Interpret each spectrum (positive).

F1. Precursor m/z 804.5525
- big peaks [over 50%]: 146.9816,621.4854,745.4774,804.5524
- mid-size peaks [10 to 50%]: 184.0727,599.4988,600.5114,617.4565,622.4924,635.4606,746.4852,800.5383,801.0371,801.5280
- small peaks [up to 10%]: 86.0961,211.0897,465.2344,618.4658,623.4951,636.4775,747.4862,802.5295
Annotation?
Ion C44H80NNaO8P+, likely [M+Na]+ of C44H80NO8P; structure open. Class: Glycerophospholipids. Retention time: 618 s.
Assigned peaks: 804.5524 precursor; 746.4852 C41H72NaO8P+•; 745.4774 C41H71NaO8P+ (loss of C3H9N); 618.4658 C37H65NO4P+; 617.4565 C41H61O4+; 599.4988 C37H68NaO4+; 146.9816 C2H5NaO4P+; 86.0961 C5H12N+

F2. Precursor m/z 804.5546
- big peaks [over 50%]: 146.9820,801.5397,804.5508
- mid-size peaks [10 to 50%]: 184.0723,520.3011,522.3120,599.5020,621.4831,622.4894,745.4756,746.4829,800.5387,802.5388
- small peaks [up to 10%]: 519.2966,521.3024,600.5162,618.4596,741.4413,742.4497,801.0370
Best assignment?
Ion formula C44H80NNaO8P+; adduct and structure open. Class: Glycerophospholipids. Retention time: 629 s.
Assigned peaks: 804.5508 precursor; 746.4829 C41H72NaO8P+•; 745.4756 C41H71NaO8P+ (loss of C3H9N); 622.4894 C35H70NNaO4P+; 618.4596 C35H66NNaO4P+; 522.3120 C29H47O6P+•; 521.3024 C29H46O6P+; 146.9820 C2H5NaO4P+

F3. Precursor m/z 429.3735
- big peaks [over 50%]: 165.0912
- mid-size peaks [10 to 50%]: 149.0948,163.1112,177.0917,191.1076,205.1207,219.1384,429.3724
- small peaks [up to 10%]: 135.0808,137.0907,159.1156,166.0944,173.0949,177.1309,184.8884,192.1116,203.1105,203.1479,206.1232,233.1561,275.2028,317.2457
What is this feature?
Ion formula C29H49O2+; adduct and structure open. Class: Prenol lipids. A better scan would help confirm this. Retention time: 630 s.
Candidates for C29H48O2 [M+H]+, with the chance of each: C=C(C)CCCC(C)CCCC(C)CCCC1(C)CCc2c(C)c(O)c(C)c(C)c2O1 (0.30); C=C(C)C(CCC(C)CCCC(C)C)CCC1(C)CCc2c(C)c(O)c(C)c(C)c2O1 (0.03); other (0.67)
Assigned peaks: 429.3724 precursor; 219.1384 C14H19O2+; 177.0917 C11H13O2+; 173.0949 C12H13O+; 165.0912 C10H13O2+; 163.1112 C11H15O+; 159.1156 C12H15+; 135.0808 C9H11O+

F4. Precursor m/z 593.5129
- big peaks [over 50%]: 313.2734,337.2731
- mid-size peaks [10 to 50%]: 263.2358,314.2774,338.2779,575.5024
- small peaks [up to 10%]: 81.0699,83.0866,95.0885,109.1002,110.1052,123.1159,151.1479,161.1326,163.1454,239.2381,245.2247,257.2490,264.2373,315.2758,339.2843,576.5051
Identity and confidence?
Best ion formula, uncertain: C37H69O5+. Retention time: 634 s.
Assigned peaks: 575.5024 C37H67O4+ (loss of H2O); 337.2731 C21H37O3+; 313.2734 C19H37O3+; 263.2358 C18H31O+; 245.2247 C18H29+; 161.1326 C12H17+; 123.1159 C9H15+; 109.1002 C8H13+; 81.0699 C6H9+

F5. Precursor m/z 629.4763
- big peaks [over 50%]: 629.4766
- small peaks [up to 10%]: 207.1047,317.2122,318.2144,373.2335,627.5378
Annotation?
Best ion formula, uncertain: C37H66NaO6+. Retention time: 650 s.
Assigned peaks: 629.4766 precursor; 373.2335 C21H34NaO4+; 317.2122 C20H29O3+

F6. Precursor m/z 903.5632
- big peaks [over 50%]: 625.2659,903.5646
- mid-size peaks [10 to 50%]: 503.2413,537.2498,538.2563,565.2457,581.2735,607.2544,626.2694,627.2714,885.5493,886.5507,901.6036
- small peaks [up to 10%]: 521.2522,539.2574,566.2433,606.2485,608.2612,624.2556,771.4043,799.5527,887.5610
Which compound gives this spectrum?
Best ion formula, uncertain: C55H75N4O7+. This spectrum alone may not be enough to confirm it. Retention time: 663 s.
Candidates for C55H74N4O7 [M+H]+, with the chance of each: C=Cc1c(C)c2cc3nc(c4c5nc(cc6[nH]c(cc1[nH]2)c(C)c6CC)C(C)=C5C(=O)OC4(O)C(=O)OC)C(CCC(=O)OCC=C(C)CCCC(C)CCCC(C)CCCC(C)C)C3C (0.11); other (0.89)
Assigned peaks: 903.5646 precursor; 885.5493 C55H73N4O6+ (loss of H2O); 625.2659 C35H37N4O7+; 608.2612 C37H38NO7+; 607.2544 C35H35N4O6+; 606.2485 C37H36NO7+; 581.2735 C34H37N4O5+; 565.2457 C33H33N4O5+; 537.2498 C32H33N4O4+

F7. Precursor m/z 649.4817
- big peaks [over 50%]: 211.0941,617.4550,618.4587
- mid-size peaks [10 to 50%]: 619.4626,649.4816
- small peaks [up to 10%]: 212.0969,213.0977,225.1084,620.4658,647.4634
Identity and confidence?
Ion C40H66NaO5+, likely [M+Na]+ of C40H66O5; structure open. Class: Prenol lipids. Retention time: 664 s.
Assigned peaks: 649.4816 precursor; 618.4587 C39H63NaO4+•; 617.4550 C39H62NaO4+ (loss of CH4O); 211.0941 C9H16NaO4+

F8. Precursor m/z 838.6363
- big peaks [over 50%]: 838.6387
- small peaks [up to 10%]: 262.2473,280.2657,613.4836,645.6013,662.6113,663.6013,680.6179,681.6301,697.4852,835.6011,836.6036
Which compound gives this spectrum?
Ion formula C46H89NNaO10+; adduct and structure open. Another ion of the same compound would help confirm this. Retention time: 678 s.

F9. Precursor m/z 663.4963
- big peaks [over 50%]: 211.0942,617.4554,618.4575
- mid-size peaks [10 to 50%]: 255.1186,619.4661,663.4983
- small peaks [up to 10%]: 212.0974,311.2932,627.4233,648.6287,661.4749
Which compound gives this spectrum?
Precursor loses C2H6O to 617.4554. Candidate ion formulas, none certain: C41H68NaO5+ (score 0.11, explains 79%). Retention time: 684 s.

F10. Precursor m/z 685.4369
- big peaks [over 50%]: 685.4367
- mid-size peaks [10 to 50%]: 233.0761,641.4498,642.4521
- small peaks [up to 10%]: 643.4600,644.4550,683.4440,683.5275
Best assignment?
Best ion formula, uncertain: C42H63NaO4P+. Another ion of the same compound would help confirm this. Retention time: 701 s.

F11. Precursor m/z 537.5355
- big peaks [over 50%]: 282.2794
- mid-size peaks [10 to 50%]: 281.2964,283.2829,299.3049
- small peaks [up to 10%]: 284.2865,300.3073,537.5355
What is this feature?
Tentatively N-[2-(hexadecanoylamino)ethyl]hexadecanamide, CCCCCCCCCCCCCCCC(=O)NCCNC(=O)CCCCCCCCCCCCCCC or a related isomer (C34H68N2O2, [M+H]+). Class: Fatty Acyls. Retention time: 717 s.
Candidates for C34H68N2O2 [M+H]+, with the chance of each: N-[2-(hexadecanoylamino)ethyl]hexadecanamide, CCCCCCCCCCCCCCCC(=O)NCCNC(=O)CCCCCCCCCCCCCCC (0.68); other (0.32)
Assigned peaks: 537.5355 precursor; 299.3049 C18H39N2O+; 282.2794 C18H36NO+

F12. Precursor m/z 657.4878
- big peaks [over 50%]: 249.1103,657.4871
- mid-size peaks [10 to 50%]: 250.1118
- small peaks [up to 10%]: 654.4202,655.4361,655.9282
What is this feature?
Best ion formula, uncertain: C39H68NaO6+. Retention time: 718 s.

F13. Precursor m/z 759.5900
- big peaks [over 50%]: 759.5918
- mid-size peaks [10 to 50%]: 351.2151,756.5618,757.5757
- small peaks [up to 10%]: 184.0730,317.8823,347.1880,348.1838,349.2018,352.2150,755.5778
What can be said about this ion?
Candidate ion formulas, none certain: C43H84O8P+ (score 0.70, explains 81%). Top candidate: [M+H]+ of C43H83O8P. If C43H84O8P+: main product ions: 351.2151 C20H31O5+, 349.2018 C20H29O5+. Retention time: 730 s.

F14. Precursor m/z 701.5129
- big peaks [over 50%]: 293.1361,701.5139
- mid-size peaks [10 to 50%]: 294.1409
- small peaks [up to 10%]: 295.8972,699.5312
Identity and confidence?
Best ion formula, uncertain: C39H74O8P+. Another ion of the same compound would help confirm this. Retention time: 745 s.

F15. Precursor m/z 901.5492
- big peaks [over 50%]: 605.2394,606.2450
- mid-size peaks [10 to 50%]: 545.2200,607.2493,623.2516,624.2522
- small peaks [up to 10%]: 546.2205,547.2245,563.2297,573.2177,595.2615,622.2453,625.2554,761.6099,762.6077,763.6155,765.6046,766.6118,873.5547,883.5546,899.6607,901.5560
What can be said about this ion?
Tentatively C=Cc1c(C)c2cc3nc(c4c5[nH]c(cc6nc(cc1[nH]2)C(C=O)=C6CC)c(C)c5C(=O)C4(O)C(=O)OC)C(CCC(=O)OCC=C(C)CCCC(C)CCCC(C)CCCC(C)C)C3C or a related isomer (C55H72N4O7, [M+H]+). Class: Tetrapyrroles and derivatives. Retention time: 754 s.
Candidates for C55H72N4O7 [M+H]+, with the chance of each: C=Cc1c(C)c2cc3nc(c4c5[nH]c(cc6nc(cc1[nH]2)C(C=O)=C6CC)c(C)c5C(=O)C4(O)C(=O)OC)C(CCC(=O)OCC=C(C)CCCC(C)CCCC(C)CCCC(C)C)C3C (0.52); other (0.48)
Assigned peaks: 901.5560 precursor; 873.5547 C54H73N4O6+ (loss of CO); 623.2516 C35H35N4O7+; 606.2450 C37H36NO7+; 605.2394 C35H33N4O6+; 563.2297 C33H31N4O5+; 545.2200 C33H29N4O4+

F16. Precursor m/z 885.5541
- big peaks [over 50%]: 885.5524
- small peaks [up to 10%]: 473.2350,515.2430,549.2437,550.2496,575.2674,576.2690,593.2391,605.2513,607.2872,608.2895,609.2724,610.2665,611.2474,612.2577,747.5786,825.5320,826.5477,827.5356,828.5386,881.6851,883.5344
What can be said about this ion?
Ion C55H73N4O6+, likely [M+H]+ of C55H72N4O6; structure open. A better scan would help confirm this. Retention time: 756 s.
Candidates for C55H72N4O6 [M+H]+, with the chance of each: C=CC1=C(C)C2=NC1=CC1=NC(=C(CC)C1=CO)C=c1[nH]c3c(c1C)C(=O)C(C(=O)OC)C=3C1=NC(=C2)C(C)C1CCC(=O)OCC=C(C)CCCC(C)CCCC(C)CCCC(C)C (0.30); C=CC1=C(C)C2=NC1=CC1=NC(=CC3=NC4=C(C5=NC(=C2)C(C)C5CCC(=O)OCC=C(C)CCCC(C)CCCC(C)CCCC(C)C)C(O)(C(=O)OC)C(=O)C4=C3C)C(CC)=C1C (0.05); C=CC1=C2C=C3N=C(C=c4[nH]c5c(c4C)C(=O)C(C(=O)OC)C=5C4=NC(=CC(=N2)C1=CO)C(C)C4CCC(=O)OCC=C(C)CCCC(C)CCCC(C)CCCC(C)C)C(CC)=C3C (0.03); other (0.62)
Assigned peaks: 885.5524 precursor; 828.5386 C54H72N2O5+•; 827.5356 C54H71N2O5+ (loss of CH2N2O); 826.5477 C54H72N3O4+ (loss of CHNO2); 825.5320 C53H69N4O4+ (loss of C2H4O2); 612.2577 C39H36N2O5+•; 609.2724 C35H37N4O6+; 607.2872 C36H39N4O5+; 605.2513 C36H35N3O6+•; 593.2391 C34H33N4O6+; 575.2674 C35H35N4O4+; 550.2496 C39H34O3+•

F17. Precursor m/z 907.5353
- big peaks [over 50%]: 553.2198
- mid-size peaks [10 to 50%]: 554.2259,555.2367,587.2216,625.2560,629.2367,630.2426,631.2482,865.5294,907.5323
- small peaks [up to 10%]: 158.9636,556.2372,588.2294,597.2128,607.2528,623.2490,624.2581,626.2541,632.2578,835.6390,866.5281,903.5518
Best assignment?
Best ion formula, uncertain: C55H72N4NaO6+. Class: Tetrapyrroles and derivatives. Retention time: 767 s.
Candidates for C55H72N4O6 [M+Na]+, with the chance of each: Pheophytin-b, C=Cc1c(C)c2cc3nc(c4c5[nH]c(cc6nc(cc1[nH]2)C(C=O)=C6CC)c(C)c5C(=O)C4C(=O)OC)C(CCC(=O)OCC=C(C)CCCC(C)CCCC(C)CCCC(C)C)C3C (0.23); C=CC1=C(C)C2=NC1=CC1=NC(=CC3=NC4=C(C5=NC(=C2)C(C)C5CC(O)C(=O)OCC=C(C)CCCC(C)CCCC(C)CCCC(C)C)C(C(=O)OC)C(=O)C4=C3C)C(CC)=C1C (0.04); other (0.73)
Assigned peaks: 907.5323 precursor; 865.5294 C55H69N4O5+ (loss of H3NaO); 631.2482 C35H36N4NaO6+; 626.2541 C40H36NO6+; 623.2490 C38H36N2NaO5+; 597.2128 C34H30N4NaO5+

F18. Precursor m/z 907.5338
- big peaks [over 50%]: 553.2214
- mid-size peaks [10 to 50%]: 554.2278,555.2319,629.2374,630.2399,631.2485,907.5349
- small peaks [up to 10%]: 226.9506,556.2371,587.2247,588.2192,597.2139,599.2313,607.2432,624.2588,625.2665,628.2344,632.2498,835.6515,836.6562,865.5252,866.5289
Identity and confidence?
Best ion formula, uncertain: C55H72N4NaO6+. Retention time: 768 s.
Candidates for C55H72N4O6 [M+Na]+, with the chance of each: Pheophytin-b, C=Cc1c(C)c2cc3nc(c4c5[nH]c(cc6nc(cc1[nH]2)C(C=O)=C6CC)c(C)c5C(=O)C4C(=O)OC)C(CCC(=O)OCC=C(C)CCCC(C)CCCC(C)CCCC(C)C)C3C (0.12); other (0.88)
Assigned peaks: 907.5349 precursor; 631.2485 C35H36N4NaO6+; 587.2247 C33H32N4NaO5+; 555.2319 C30H34N3NaO6+•

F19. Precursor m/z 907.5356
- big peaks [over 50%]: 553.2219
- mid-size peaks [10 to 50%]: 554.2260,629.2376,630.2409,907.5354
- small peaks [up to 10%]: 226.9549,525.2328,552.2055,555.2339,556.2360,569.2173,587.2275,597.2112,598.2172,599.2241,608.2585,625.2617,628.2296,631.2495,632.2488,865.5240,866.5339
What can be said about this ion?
Best ion formula, uncertain: C55H72N4NaO6+. Retention time: 769 s.
Candidates for C55H72N4O6 [M+Na]+, with the chance of each: Pheophytin-b, C=Cc1c(C)c2cc3nc(c4c5[nH]c(cc6nc(cc1[nH]2)C(C=O)=C6CC)c(C)c5C(=O)C4C(=O)OC)C(CCC(=O)OCC=C(C)CCCC(C)CCCC(C)CCCC(C)C)C3C (0.13); other (0.87)
Assigned peaks: 907.5354 precursor; 597.2112 C34H30N4NaO5+; 555.2339 C33H32N4NaO3+

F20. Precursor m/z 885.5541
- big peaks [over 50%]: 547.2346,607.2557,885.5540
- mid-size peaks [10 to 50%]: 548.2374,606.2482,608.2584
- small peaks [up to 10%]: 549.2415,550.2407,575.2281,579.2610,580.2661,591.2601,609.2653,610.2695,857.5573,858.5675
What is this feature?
Ion C55H73N4O6+, likely [M+H]+ of C55H72N4O6; structure open. Class: Tetrapyrroles and derivatives. Retention time: 771 s.
Candidates for C55H72N4O6 [M+H]+, with the chance of each: C=CC1=C(C)C2=NC1=CC1=NC(=C(CC)C1=CO)C=c1[nH]c3c(c1C)C(=O)C(C(=O)OC)C=3C1=NC(=C2)C(C)C1CCC(=O)OCC=C(C)CCCC(C)CCCC(C)CCCC(C)C (0.30); C=CC1=C(C)C2=NC1=CC1=NC(=CC3=NC4=C(C5=NC(=C2)C(C)C5CCC(=O)OCC=C(C)CCCC(C)CCCC(C)CCCC(C)C)C(O)(C(=O)OC)C(=O)C4=C3C)C(CC)=C1C (0.07); C=CC1=C2C=C3N=C(C=c4[nH]c5c(c4C)C(=O)C(C(=O)OC)C=5C4=NC(=CC(=N2)C1=CO)C(C)C4CCC(=O)OCC=C(C)CCCC(C)CCCC(C)CCCC(C)C)C(CC)=C3C (0.04); other (0.59)
Assigned peaks: 885.5540 precursor; 857.5573 C54H73N4O5+ (loss of CO); 607.2557 C35H35N4O6+; 606.2482 C35H34N4O6+•; 579.2610 C34H35N4O5+; 547.2346 C33H31N4O4+

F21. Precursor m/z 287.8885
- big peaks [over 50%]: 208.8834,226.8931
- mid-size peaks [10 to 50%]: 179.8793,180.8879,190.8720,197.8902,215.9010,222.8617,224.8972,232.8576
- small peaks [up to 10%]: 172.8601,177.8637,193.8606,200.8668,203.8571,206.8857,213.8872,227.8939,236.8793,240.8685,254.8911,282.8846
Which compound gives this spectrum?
Reads as inorganic or metal-containing ion. Retention time: 799 s.

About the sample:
Source given for the study: food metagenome
Instrument: maXis
Sample: extract: ethanol; method: C18 reversed-phase UHPLC, maXis Impact, positive mode; material: White tea
Title: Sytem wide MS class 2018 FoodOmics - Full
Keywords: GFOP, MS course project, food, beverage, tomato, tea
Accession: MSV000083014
